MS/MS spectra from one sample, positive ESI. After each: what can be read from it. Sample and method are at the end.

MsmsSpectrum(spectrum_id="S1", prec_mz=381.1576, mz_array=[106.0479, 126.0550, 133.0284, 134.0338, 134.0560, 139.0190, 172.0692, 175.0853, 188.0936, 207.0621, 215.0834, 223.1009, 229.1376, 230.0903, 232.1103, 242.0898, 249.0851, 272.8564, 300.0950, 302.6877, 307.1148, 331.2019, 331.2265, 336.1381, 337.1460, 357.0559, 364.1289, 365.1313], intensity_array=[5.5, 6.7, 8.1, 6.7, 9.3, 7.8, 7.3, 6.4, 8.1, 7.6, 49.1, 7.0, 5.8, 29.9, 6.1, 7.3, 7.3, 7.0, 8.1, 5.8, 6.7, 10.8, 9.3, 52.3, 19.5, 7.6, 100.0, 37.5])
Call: Mass differences fit NH3 to 364.1289. By mass alone: 106.0479 C3H8NO3+. Candidate ion formulas, none certain: C19H24F2N2O2P+ 0.44. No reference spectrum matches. Retention time: 2.0 min.

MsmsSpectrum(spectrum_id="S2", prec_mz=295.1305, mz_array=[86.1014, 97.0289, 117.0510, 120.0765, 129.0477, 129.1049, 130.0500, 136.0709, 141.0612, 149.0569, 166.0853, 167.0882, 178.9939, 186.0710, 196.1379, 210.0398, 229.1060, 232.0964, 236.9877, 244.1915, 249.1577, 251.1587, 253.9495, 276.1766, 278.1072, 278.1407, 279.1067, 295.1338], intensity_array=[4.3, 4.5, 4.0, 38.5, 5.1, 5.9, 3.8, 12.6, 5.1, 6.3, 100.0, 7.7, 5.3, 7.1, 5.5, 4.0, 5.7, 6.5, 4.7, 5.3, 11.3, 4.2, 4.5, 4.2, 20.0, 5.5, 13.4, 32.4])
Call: Tentatively Glutamylphenylalanine, NC(CCC(=O)NC(Cc1ccccc1)C(=O)O)C(=O)O (C14H18N2O5, [M+H]+). Class: Carboxylic acids and derivatives. Estimated probability 0.58. Retention time: 2.1 min.
Assigned peaks: m/z 97.0289 C5H5O2+; m/z 166.0853 C9H12NO2+; m/z 229.1060 C11H17O5+; m/z 232.0964 C13H14NO3+
Structure candidates for C14H18N2O5 [M+H]+, most likely first: Glutamylphenylalanine, NC(CCC(=O)NC(Cc1ccccc1)C(=O)O)C(=O)O, p=58%; CC(=O)NC(CO)C(=O)NC(Cc1ccccc1)C(=O)O, p=4%; not listed, p=38%

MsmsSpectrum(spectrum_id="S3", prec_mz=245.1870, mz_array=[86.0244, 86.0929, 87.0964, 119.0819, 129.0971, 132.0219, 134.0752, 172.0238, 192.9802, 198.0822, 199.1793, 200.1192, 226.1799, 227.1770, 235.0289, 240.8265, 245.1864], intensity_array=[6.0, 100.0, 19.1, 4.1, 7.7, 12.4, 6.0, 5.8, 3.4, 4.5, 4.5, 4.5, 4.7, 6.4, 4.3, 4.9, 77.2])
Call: Ion C12H25N2O3+, likely [M+H]+ of C12H24N2O3; structure open. Some main peaks are unassigned, so the spectrum may be mixed. Retention time: 2.2 min.

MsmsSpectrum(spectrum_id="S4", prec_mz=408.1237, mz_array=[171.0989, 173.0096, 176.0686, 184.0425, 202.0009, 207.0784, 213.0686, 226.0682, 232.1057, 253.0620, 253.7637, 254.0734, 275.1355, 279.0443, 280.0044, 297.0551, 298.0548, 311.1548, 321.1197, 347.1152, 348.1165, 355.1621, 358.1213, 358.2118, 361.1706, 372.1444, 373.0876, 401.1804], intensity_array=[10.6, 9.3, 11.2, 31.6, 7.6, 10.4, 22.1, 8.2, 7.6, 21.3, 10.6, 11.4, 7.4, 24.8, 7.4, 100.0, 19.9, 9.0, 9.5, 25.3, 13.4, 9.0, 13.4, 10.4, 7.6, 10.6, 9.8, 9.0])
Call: Mass differences fit HCl to 372.1444. Candidate ion formulas, none certain: C18H22N3O6S+ 0.28. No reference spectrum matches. Retention time: 2.2 min.

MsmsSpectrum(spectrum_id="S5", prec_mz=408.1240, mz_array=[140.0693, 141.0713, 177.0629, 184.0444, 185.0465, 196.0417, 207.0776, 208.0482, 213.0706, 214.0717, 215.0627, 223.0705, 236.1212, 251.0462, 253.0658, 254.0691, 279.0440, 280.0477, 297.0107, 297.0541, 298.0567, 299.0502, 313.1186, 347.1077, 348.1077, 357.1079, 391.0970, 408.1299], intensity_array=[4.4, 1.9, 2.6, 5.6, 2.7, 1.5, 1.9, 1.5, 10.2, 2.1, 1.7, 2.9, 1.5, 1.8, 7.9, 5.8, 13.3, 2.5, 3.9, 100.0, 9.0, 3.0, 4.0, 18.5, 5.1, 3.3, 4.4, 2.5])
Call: Tentative composition C18H22N3O6S+. Another ion of the same compound would help confirm this. Estimated probability 0.69. Retention time: 2.2 min.
Assigned peaks: m/z 140.0693 C7H10NO2+; m/z 347.1077 C17H19N2O4S+; m/z 391.0970 C18H19N2O6S+

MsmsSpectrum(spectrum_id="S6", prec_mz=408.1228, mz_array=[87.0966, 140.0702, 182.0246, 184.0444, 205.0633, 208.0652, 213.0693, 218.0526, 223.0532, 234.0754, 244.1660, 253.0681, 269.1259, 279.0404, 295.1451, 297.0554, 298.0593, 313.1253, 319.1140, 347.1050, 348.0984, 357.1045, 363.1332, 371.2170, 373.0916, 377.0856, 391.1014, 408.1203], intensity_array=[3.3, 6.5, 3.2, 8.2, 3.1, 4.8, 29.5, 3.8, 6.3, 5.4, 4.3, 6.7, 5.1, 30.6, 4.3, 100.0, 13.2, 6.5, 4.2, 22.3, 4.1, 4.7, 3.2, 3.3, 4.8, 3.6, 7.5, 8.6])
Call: Tentative composition C18H22N3O6S+. Another ion of the same compound would help confirm this. Estimated probability 0.74. Retention time: 2.3 min.
Assigned peaks: m/z 140.0702 C7H10NO2+; m/z 234.0754 C12H12NO4+; m/z 269.1259 C16H17N2O2+; m/z 319.1140 C17H19O6+; m/z 347.1050 C17H19N2O4S+; m/z 348.0984 C16H18N3O4S+; m/z 357.1045 C18H17N2O6+; m/z 408.1203 precursor

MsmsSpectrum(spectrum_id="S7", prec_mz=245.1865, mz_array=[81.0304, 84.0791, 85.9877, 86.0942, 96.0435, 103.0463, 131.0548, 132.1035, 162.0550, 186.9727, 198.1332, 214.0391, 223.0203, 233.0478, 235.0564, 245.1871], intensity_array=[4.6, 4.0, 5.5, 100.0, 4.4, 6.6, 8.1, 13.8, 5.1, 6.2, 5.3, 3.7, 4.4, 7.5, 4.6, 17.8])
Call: Ion C12H25N2O3+, likely [M+H]+ of C12H24N2O3; structure open. Some main peaks are unassigned, so the spectrum may be mixed. Retention time: 2.3 min.

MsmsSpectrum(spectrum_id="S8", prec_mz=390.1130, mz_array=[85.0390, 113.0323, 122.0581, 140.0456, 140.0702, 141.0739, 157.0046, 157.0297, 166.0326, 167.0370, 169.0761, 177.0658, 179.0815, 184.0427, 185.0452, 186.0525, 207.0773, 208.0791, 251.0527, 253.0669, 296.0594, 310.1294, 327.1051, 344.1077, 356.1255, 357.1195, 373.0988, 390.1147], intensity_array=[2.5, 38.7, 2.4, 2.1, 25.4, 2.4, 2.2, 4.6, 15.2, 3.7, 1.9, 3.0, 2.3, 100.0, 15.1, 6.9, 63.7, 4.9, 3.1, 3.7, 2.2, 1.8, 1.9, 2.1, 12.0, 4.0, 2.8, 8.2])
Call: [M+H]+ of C18H19N3O5S; probably cefprozil, CC=CC1=C(C(=O)O)N2C(=O)C(NC(=O)C(N)c3ccc(O)cc3)C2SC1 or a near isomer. Class: Lactams. Estimated probability 0.77. Retention time: 2.3 min.
Assigned peaks: m/z 140.0702 C7H10NO2+; m/z 166.0326 C8H8NOS+; m/z 184.0427 C8H10NO2S+; m/z 356.1255 C18H18N3O5+; m/z 390.1147 precursor
Structure candidates for C18H19N3O5S [M+H]+, most likely first: cefprozil, CC=CC1=C(C(=O)O)N2C(=O)C(NC(=O)C(N)c3ccc(O)cc3)C2SC1, p=77%; not listed, p=23%

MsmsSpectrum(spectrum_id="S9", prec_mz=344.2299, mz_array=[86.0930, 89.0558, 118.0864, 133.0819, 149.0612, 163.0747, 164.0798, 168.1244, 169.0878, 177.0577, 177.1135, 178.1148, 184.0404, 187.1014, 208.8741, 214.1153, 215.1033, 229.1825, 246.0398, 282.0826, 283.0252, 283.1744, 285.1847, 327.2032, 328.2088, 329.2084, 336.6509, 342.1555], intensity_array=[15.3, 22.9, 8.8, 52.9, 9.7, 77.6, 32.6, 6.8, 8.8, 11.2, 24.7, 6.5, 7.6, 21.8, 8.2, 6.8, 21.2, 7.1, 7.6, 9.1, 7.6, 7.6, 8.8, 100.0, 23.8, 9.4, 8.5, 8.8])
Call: Tentative composition C14H34NO8+. A better scan would help confirm this. Retention time: 2.3 min.

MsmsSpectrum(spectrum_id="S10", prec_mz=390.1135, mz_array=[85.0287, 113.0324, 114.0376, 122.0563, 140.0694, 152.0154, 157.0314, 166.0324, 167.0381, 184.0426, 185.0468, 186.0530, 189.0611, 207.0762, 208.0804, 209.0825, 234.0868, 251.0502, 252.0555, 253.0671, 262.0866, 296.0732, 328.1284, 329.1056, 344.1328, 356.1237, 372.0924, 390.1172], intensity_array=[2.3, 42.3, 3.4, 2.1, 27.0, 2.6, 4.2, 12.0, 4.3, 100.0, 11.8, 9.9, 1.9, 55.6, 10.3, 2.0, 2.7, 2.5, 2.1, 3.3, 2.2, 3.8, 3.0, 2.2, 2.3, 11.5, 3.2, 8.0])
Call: [M+H]+ of C18H19N3O5S; probably cefprozil, CC=CC1=C(C(=O)O)N2C(=O)C(NC(=O)C(N)c3ccc(O)cc3)C2SC1 or a near isomer. Class: Lactams. Estimated probability 0.77. Retention time: 2.3 min.
Assigned peaks: m/z 140.0694 C7H10NO2+; m/z 157.0314 C7H9O2S+; m/z 166.0324 C8H8NOS+; m/z 184.0426 C8H10NO2S+; m/z 207.0762 C10H11N2O3+; m/z 356.1237 C18H18N3O5+
Structure candidates for C18H19N3O5S [M+H]+, most likely first: cefprozil, CC=CC1=C(C(=O)O)N2C(=O)C(NC(=O)C(N)c3ccc(O)cc3)C2SC1, p=77%; not listed, p=23%

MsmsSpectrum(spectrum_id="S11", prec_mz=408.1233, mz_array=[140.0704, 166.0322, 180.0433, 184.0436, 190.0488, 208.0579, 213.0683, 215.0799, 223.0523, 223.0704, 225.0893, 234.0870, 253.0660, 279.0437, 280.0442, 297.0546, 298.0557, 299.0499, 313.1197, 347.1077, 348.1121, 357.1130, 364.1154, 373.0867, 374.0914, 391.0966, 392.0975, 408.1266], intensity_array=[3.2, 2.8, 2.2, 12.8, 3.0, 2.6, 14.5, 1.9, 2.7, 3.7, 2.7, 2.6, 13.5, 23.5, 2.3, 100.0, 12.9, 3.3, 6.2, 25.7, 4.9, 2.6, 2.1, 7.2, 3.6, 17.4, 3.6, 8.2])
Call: Tentative composition C18H22N3O6S+. Another ion of the same compound would help confirm this. Estimated probability 0.65. Retention time: 2.4 min.
Assigned peaks: m/z 184.0436 C8H10NO2S+; m/z 253.0660 C16H13OS+; m/z 347.1077 C17H19N2O4S+; m/z 373.0867 C18H17N2O5S+; m/z 391.0966 C18H19N2O6S+

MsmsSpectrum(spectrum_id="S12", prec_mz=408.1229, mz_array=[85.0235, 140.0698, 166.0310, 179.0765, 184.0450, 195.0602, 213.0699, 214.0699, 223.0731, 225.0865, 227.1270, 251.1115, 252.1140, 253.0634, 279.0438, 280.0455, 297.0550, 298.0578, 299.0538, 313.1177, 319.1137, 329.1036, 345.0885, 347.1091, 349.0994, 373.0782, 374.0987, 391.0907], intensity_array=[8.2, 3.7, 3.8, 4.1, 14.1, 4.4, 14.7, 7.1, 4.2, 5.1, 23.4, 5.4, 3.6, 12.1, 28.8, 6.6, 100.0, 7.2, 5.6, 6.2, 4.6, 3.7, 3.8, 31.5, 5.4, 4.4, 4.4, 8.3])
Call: Tentative composition C18H22N3O6S+. Another ion of the same compound would help confirm this. Estimated probability 0.65. Retention time: 2.4 min.
Assigned peaks: m/z 195.0602 C5H11N2O6+; m/z 214.0699 C9H12NO5+; m/z 225.0865 C10H13N2O4+; m/z 227.1270 C12H19O4+; m/z 253.0634 C11H13N2O3S+; m/z 299.0538 C16H11O6+; m/z 319.1137 C17H19O6+; m/z 391.0907 C18H19N2O6S+

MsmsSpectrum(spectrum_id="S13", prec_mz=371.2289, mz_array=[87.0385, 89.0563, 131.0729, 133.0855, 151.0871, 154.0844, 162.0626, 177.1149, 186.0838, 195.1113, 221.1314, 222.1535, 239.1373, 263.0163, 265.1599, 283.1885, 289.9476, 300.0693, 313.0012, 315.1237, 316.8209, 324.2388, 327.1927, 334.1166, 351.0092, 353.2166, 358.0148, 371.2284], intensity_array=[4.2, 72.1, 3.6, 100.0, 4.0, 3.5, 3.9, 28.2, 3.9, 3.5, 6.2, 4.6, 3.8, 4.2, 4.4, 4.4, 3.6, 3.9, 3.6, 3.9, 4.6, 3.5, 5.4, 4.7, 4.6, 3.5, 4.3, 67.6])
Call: Composition C16H35O9+; not identified further. A better scan would help confirm this. Retention time: 2.4 min.

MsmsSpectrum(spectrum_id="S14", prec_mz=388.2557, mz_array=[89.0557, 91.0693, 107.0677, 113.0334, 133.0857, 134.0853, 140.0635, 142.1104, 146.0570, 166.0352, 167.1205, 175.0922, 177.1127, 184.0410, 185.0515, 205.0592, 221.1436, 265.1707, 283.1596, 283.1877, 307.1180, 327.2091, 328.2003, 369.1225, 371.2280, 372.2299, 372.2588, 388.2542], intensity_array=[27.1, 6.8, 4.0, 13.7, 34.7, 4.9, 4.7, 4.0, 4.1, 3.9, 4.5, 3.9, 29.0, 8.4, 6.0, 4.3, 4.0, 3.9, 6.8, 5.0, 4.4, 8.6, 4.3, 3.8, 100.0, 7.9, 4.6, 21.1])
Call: Tentative composition C16H38NO9+. Another ion of the same compound would help confirm this. Estimated probability 0.78. Retention time: 2.4 min.
Assigned peaks: m/z 133.0857 C6H13O3+; m/z 177.1127 C8H17O4+; m/z 371.2280 C16H35O9+; m/z 388.2542 precursor

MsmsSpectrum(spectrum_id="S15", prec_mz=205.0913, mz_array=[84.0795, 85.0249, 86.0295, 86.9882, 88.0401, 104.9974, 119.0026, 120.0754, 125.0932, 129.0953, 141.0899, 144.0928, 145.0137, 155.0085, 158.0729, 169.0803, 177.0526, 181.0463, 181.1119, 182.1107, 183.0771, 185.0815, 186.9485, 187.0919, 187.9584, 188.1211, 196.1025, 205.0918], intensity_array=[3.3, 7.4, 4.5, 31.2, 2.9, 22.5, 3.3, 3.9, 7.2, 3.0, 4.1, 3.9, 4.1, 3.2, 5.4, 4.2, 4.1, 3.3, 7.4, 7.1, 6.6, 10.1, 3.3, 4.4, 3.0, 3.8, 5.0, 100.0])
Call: No confident formula. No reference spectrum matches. Retention time: 2.4 min.

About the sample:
Species: Homo sapiens
Instrument: maXis
This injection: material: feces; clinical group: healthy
Data set: DrugMetabolism
Tags: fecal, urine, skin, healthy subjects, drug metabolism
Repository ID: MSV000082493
